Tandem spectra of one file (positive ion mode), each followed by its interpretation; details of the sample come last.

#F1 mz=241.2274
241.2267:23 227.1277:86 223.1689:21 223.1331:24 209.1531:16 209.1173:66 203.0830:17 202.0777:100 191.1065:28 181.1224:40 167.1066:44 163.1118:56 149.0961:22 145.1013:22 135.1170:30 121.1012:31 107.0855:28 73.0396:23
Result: Low-mass fragments fit 73.0396 C2H5N2O+. RT = 488 s

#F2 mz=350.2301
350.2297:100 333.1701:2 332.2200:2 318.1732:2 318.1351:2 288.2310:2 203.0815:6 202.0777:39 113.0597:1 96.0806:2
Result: The ion is C18H33NNaO4+. Another ion of the same compound would help confirm this. RT = 492 s

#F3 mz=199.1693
199.1693:100(C12H23O2+ (precursor)) 171.1169:32 171.0806:18 167.0704:15 163.1480:21(C12H19+ (loss of 2 H2O)) 157.1013:19 143.0854:18 139.0754:15 123.1167:19(C9H15+ (loss of C3H8O2)) 121.1014:21(C9H13+ (loss of C3H10O2)) 109.1012:17(C8H13+ (loss of C4H10O2)) 107.0854:20(C8H11+ (loss of C4H12O2)) 100.0756:33 93.0699:17(C7H9+) 83.0855:20(C6H11+) 81.0698:28(C6H9+) 74.0964:95 67.0542:16(C5H7+)
Result: The ion is C12H23O2+. RT = 493 s

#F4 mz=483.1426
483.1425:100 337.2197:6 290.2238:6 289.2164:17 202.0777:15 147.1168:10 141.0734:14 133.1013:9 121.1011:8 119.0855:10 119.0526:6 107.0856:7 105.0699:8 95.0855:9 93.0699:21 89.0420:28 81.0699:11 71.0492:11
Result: Low-mass fragments fit 147.1168 C11H15+, 133.1013 C10H13+, 121.1011 C9H13+, 119.0855 C9H11+, 107.0856 C8H11+, 105.0699 C8H9+, 95.0855 C7H11+, 93.0699 C7H9+, 81.0699 C6H9+, 71.0492 C4H7O+. RT = 489 s

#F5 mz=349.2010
349.1997:100(C20H29O5+ (precursor)) 331.1906:9(C20H27O4+ (loss of H2O)) 331.1536:6 317.1741:6(C19H25O4+ (loss of CH4O)) 317.1384:11 303.1949:6(C19H27O3+ (loss of CH2O2)) 289.1427:9(C17H21O4+ (loss of C3H8O)) 285.1855:5(C19H25O2+ (loss of CH2O2 + H2O)) 275.1634:5(C17H23O3+ (loss of C3H6O2)) 271.1695:6(C18H23O2+ (loss of C2H6O3)) 271.1330:8(C17H19O3+ (loss of C3H10O2)) 257.1537:8(C17H21O2+ (loss of C3H8O3)) 243.1380:7(C16H19O2+) 229.1225:7(C15H17O2+) 221.1177:5(C13H17O3+) 215.1072:5(C14H15O2+) 203.0818:7 202.0777:39
Result: Ion C20H29O5+, likely [M+H]+ of C20H28O5; structure open. RT = 491 s

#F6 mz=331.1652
313.1775:21 303.1715:76 299.1645:23 299.1398:23(C17H19N2O3+ (loss of CH4O)) 285.1854:20 285.1488:23 271.1691:22 271.1457:23 271.1324:27(C17H19O3+ (loss of CH4N2O)) 257.1534:18(C17H21O2+ (loss of CH2N2O2)) 257.1306:22 253.1220:19(C17H17O2+ (loss of CH6N2O2)) 243.1377:23(C16H19O2+ (loss of C2H4N2O2)) 229.1340:75(C14H17N2O+) 225.1273:16(C16H17O+) 203.0822:20 202.0777:100 113.0597:24(C6H9O2+)
Result: Ion formula probably C18H23N2O4+. RT = 478 s

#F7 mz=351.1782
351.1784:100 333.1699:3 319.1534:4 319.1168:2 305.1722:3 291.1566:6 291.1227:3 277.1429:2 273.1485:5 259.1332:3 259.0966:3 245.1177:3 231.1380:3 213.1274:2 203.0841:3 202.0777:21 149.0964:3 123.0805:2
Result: Precursor loses CH2O2 to 305.1722, C2H4O2 to 291.1566. Low-mass fragments fit 149.0964 C10H13O+, 123.0805 C8H11O+. RT = 480 s

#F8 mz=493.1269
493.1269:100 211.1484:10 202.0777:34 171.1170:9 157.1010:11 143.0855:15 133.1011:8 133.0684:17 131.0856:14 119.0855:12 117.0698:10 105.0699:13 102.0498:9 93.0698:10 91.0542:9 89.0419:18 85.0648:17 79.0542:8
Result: Low-mass fragments fit 171.1170 C13H15+, 157.1010 C12H13+, 143.0855 C11H11+, 133.1011 C10H13+, 131.0856 C10H11+, 119.0855 C9H11+, 117.0698 C9H9+, 105.0699 C8H9+, 93.0698 C7H9+, 91.0542 C7H7+, 85.0648 C5H9O+, 79.0542 C6H7+. Tentative formulas, best first: C22H25N2O9S+ (score 0.12, explains 100%). RT = 477 s

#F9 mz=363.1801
363.1786:100(C20H27O6+ (precursor)) 345.1699:8(C20H25O5+ (loss of H2O)) 331.1910:4 331.1527:8 317.1738:6(C19H25O4+ (loss of CH2O2)) 313.1436:7(C19H21O4+ (loss of CH6O2)) 303.1587:9(C18H23O4+ (loss of C2H4O2)) 303.1227:7(C17H19O5+ (loss of C3H8O)) 285.1483:8(C18H21O3+ (loss of C2H6O3)) 275.1630:4 275.1278:4(C16H19O4+ (loss of C4H8O2)) 271.1332:7(C17H19O3+ (loss of C3H8O3)) 257.1540:5(C17H21O2+) 243.1387:6(C16H19O2+) 243.1023:6(C15H15O3+) 203.0831:6 202.0777:46 123.0805:4(C8H11O+)
Result: Ion C20H27O6+, likely [M+H]+ of C20H26O6; structure open. RT = 479 s

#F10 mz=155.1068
155.1067:56(C9H15O2+ (precursor)) 137.0961:29(C9H13O+ (loss of H2O)) 131.9742:72 127.1116:11(C8H15O+ (loss of CO)) 119.0855:12(C9H11+ (loss of 2 H2O)) 113.9636:100 113.0596:16(C6H9O2+ (loss of C3H6)) 109.1011:55(C8H13+ (loss of CH2O2)) 109.0649:11(C7H9O+ (loss of C2H6O)) 99.0805:10(C6H11O+ (loss of C3H4O)) 95.0855:77(C7H11+ (loss of C2H4O2)) 95.0491:18(C6H7O+ (loss of C3H8O)) 93.0699:10(C7H9+ (loss of C2H6O2)) 85.0285:15(C4H5O2+ (loss of C5H10)) 81.0699:13(C6H9+ (loss of C3H6O2)) 72.9370:17 71.0855:13(C5H11+ (loss of C4H4O2)) 67.0542:24(C5H7+ (loss of C4H8O2))
Result: Ion C9H15O2+, likely [M+H]+ of C9H14O2; structure open. RT = 494 s.
Candidates for C9H14O2 [M+H]+, with the chance of each: 0.06 4-Oxo-2-nonenal, CCCCCC(=O)C=CC=O | 0.06 5-pentyl-3H-furan-2-one, CCCCCC1=CCC(=O)O1 | 0.03 2-propan-2-ylcyclohexane-1,4-dione, CC(C)C1CC(=O)CCC1=O | 0.85 something else

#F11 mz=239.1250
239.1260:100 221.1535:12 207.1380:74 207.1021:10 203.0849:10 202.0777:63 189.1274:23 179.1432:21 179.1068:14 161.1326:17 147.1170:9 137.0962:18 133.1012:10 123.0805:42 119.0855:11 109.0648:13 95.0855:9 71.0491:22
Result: Ion formula probably C11H20NaO4+. The call may need more than this one scan. RT = 486 s

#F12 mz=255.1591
255.1583:37(C14H23O4+ (precursor)) 237.1493:18(C14H21O3+ (loss of H2O)) 223.1329:12(C13H19O3+ (loss of CH4O)) 205.1225:25(C13H17O2+ (loss of CH6O2)) 203.0822:15 202.0777:100 195.1382:18(C12H19O2+ (loss of C2H4O2)) 195.1173:14 195.1015:20(C11H15O3+ (loss of C3H8O)) 181.1588:16(C12H21O+ (loss of C2H2O3)) 177.1273:24(C12H17O+ (loss of C2H6O3)) 163.0754:11 149.1325:11(C11H17+) 135.0805:13(C9H11O+) 113.0597:11(C6H9O2+) 111.0441:27(C6H7O2+) 107.0853:14(C8H11+) 95.0855:13(C7H11+)
Result: Ion C14H23O4+, likely [M+H]+ of C14H22O4; structure open. RT = 488 s

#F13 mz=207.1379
207.1379:100(C13H19O2+ (precursor)) 203.0829:7 202.0777:36 189.1275:25(C13H17O+ (loss of H2O)) 179.1429:8(C12H19O+ (loss of CO)) 175.0753:9 171.1169:9(C13H15+ (loss of 2 H2O)) 165.1276:6(C11H17O+ (loss of C2H2O)) 165.0912:6(C10H13O2+ (loss of C3H6)) 161.1325:18(C12H17+ (loss of CH2O2)) 147.1169:19(C11H15+ (loss of C2H4O2)) 147.0805:13(C10H11O+ (loss of C3H8O)) 133.1012:14(C10H13+ (loss of C3H6O2)) 123.0804:14(C8H11O+ (loss of C5H8O)) 119.0855:13(C9H11+ (loss of C4H8O2)) 109.0647:13(C7H9O+ (loss of C6H10O)) 105.0698:7(C8H9+) 71.0491:9(C4H7O+)
Result: The ion is C13H19O2+. RT = 485 s

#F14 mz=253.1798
253.1795:40(C15H25O3+ (precursor)) 235.1691:46(C15H23O2+ (loss of H2O)) 235.1330:18 221.1171:31 217.1583:24(C15H21O+ (loss of 2 H2O)) 203.0817:19 202.0777:100 193.1222:26(C12H17O2+ (loss of C3H8O)) 193.0861:18 179.1062:17(C11H15O2+ (loss of C4H10O)) 177.1272:14(C12H17O+ (loss of C3H8O2)) 175.1481:15(C13H19+ (loss of C2H6O3)) 161.0963:16 137.0961:15(C9H13O+) 133.1013:17(C10H13+) 125.0961:16(C8H13O+) 109.1010:14(C8H13+) 107.0854:20(C8H11+)
Result: Ion C15H25O3+, likely [M+H]+ of C15H24O3; structure open. RT = 491 s

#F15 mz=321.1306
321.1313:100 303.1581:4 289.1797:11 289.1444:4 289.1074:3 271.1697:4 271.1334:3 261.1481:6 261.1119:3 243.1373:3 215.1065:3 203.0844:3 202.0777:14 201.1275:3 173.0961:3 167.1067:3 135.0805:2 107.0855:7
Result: Likely calcium adduct ion: CaC15H25N2OS+. RT = 478 s

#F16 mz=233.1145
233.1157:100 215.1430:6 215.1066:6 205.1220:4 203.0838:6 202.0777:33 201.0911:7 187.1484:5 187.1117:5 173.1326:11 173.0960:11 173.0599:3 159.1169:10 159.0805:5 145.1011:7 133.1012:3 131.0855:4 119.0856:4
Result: The ion is C12H18NaO3+. Another ion of the same compound would help confirm this. RT = 495 s

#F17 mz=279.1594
279.1579:100(C16H23O4+ (precursor)) 265.1441:6(C15H21O4+ (loss of CH2)) 261.1853:6 261.1491:8(C16H21O3+ (loss of H2O)) 247.1328:29(C15H19O3+ (loss of CH4O)) 247.0966:6 229.1229:7(C15H17O2+ (loss of CH6O2)) 219.1378:14(C14H19O2+ (loss of C2H4O2)) 219.1021:10(C13H15O3+ (loss of C3H8O)) 203.0825:8 202.0777:50 201.1275:15(C14H17O+ (loss of C2H6O3)) 191.1070:6(C12H15O2+ (loss of C4H8O2)) 187.1118:7(C13H15O+ (loss of C3H8O3)) 177.0912:5(C11H13O2+) 173.1328:6(C13H17+) 149.0598:14(C9H9O2+) 121.1013:5(C9H13+)
Result: Ion C16H23O4+, likely [M+H]+ of C16H22O4; structure open. RT = 490 s

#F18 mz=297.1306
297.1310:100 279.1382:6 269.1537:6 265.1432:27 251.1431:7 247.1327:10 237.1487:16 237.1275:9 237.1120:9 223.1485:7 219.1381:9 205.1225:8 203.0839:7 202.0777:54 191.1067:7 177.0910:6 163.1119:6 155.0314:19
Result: Ion formula probably C13H22NaO6+. Another ion of the same compound would help confirm this. RT = 478 s

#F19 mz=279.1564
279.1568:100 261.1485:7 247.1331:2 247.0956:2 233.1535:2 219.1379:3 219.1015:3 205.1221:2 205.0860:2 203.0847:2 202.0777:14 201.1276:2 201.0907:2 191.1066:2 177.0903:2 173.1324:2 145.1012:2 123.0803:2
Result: Ion formula probably C14H24NaO4+. Another ion of the same compound would help confirm this. RT = 480 s

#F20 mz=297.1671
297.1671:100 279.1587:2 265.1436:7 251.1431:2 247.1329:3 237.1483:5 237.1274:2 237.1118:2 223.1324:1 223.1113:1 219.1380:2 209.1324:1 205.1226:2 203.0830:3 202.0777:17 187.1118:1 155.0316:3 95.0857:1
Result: Likely calcium adduct ion: CaC14H29N2S+. RT = 496 s

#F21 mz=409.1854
409.1840:100(C21H29O8+ (precursor)) 377.1598:11(C20H25O7+ (loss of CH4O)) 373.1641:6(C21H25O6+ (loss of 2 H2O)) 359.1485:6(C20H23O6+ (loss of CH6O2)) 349.1658:6 331.1907:5(C20H27O4+ (loss of CH2O4)) 331.1532:5(C19H23O5+ (loss of C2H6O3)) 317.1382:7(C18H21O5+ (loss of C3H8O3)) 303.1588:5(C18H23O4+) 299.1272:6(C18H19O4+) 285.1117:5 281.1725:6 275.1277:6(C16H19O4+) 257.1172:5(C16H17O3+) 229.1221:6(C15H17O2+) 203.1065:5(C13H15O2+) 203.0832:15 202.0777:73
Result: Ion formula probably C21H29O8+. RT = 491 s

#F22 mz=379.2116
379.2095:100(C21H31O6+ (precursor)) 361.2013:18(C21H29O5+ (loss of H2O)) 347.1477:17 319.1521:23 305.1372:14 301.1426:13(C18H21O4+ (loss of C3H10O2)) 287.1265:15 273.1120:11 259.1329:13(C16H19O3+) 255.1378:11 255.1017:12 245.1171:12(C15H17O3+) 241.1224:14 203.1069:14(C13H15O2+) 203.0834:16 202.0777:83 199.1119:11(C14H15O+) 149.0600:11(C9H9O2+)
Result: Ion formula probably C21H31O6+. RT = 479 s

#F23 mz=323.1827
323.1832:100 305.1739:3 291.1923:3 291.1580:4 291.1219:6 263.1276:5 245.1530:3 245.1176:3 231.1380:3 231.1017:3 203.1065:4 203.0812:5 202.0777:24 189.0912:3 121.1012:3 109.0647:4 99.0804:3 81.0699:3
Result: Low-mass fragments fit 121.1012 C9H13+, 109.0647 C7H9O+, 99.0804 C6H11O+, 81.0699 C6H9+. RT = 492 s

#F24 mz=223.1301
223.1309:100(C11H20NaO3+ (precursor)) 205.1588:2 205.1225:5 202.0777:11 191.1067:8 177.1275:2 163.1482:2 163.1118:10(C11H15O+ (loss of H5NaO2)) 163.0755:3 149.0961:5(C10H13O+ (loss of CH7NaO2)) 149.0232:2 145.1012:4(C11H13+ (loss of H7NaO3)) 135.1167:2(C10H15+ (loss of CH5NaO3)) 135.0804:3(C9H11O+ (loss of C2H9NaO2)) 121.1013:3(C9H13+) 121.0648:2(C8H9O+) 119.0856:2(C9H11+) 107.0856:3(C8H11+)
Result: Ion C11H20NaO3+, likely [M+Na]+ of C11H20O3; structure open. Another ion of the same compound would help confirm this. RT = 478 s

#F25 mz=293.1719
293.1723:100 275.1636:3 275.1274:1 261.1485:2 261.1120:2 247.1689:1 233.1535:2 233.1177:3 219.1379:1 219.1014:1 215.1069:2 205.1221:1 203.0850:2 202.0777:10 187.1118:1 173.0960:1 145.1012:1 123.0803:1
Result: Ion formula probably C15H26NaO4+. Another ion of the same compound would help confirm this. RT = 489 s

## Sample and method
Listed for the study as a whole: Synechococcus, environmental samples
MS platform: Orbitrap Exploris 480
Method: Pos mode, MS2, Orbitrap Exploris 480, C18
Material: DOM extract with medium algal extract (15 ug)
Study: DOM Interlab Ring Trial LCMS - Lab 26
Tags: LCMS, DOM, Algal, Interlab
MassIVE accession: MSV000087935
